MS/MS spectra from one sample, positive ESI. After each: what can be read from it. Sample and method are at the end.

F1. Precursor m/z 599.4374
77.0579[5]
115.0570[5]
115.0767[17]
117.0908[100] (C6H13O2+)
118.0834[6]
118.0982[10]
135.0964[9]
149.0108[7]
159.1397[5]
175.1311[65]
189.1133[9]
231.0083[7]
233.1750[52] (C12H25O4+)
251.1786[7] (C19H23+)
291.2216[23]
309.2271[7] (C15H33O6+)
314.1228[6]
314.9851[5]
321.0431[6]
327.3922[12]
349.2602[5]
352.0134[5]
356.8704[7]
361.1728[7]
364.0317[5]
369.0307[7]
425.3098[5] (C21H45O8+)
458.9269[6]
465.3457[5]
486.2755[4]
533.0098[5]
541.4078[6]
558.9994[5]
563.1179[5]
588.8625[5]
597.3326[5]
ID: [M+H]+ of C30H62O11; probably PPG (10), CC(O)COC(C)COC(C)COC(C)COC(C)COC(C)COC(C)COC(C)COC(C)COC(C)CO or a near isomer. This scan alone may not settle the call. Estimated probability 0.70. Retention time: 5.0 min.
Chance of each structure for C30H62O11 [M+H]+: PPG (10), CC(O)COC(C)COC(C)COC(C)COC(C)COC(C)COC(C)COC(C)COC(C)COC(C)CO, p=0.42; CC(O)COC(C)COC(C)COC(C)COC(C)COCC(C)OCC(C)OCC(C)OCC(C)OCC(C)O, p=0.14; something else, p=0.44

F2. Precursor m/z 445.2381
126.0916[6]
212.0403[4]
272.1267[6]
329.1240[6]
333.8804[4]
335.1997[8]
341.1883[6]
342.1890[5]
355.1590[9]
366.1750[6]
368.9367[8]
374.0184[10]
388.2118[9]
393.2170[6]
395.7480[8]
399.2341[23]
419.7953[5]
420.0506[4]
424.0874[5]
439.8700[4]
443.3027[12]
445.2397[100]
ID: Best ion formula, uncertain: C20H38NaO9+. This scan alone may not settle the call. Retention time: 5.0 min.

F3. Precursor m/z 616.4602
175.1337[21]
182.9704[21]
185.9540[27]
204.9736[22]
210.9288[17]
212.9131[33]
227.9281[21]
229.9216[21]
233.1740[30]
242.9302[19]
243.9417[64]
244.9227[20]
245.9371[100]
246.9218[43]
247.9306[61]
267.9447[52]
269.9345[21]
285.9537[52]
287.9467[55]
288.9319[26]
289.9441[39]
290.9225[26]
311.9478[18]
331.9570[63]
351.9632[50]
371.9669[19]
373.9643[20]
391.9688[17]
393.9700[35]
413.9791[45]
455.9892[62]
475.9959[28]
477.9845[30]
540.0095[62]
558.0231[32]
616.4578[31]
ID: Best ion formula, uncertain: C30H66NO11+. This scan alone may not settle the call. Much of the strong signal is not assigned to this ion. Retention time: 5.1 min.

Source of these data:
MS platform: maXis
Study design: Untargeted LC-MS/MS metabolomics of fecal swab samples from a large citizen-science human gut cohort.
Run details: run type: blank
Title: AmericanGut3K dataset
Keywords: Fecal
Accession: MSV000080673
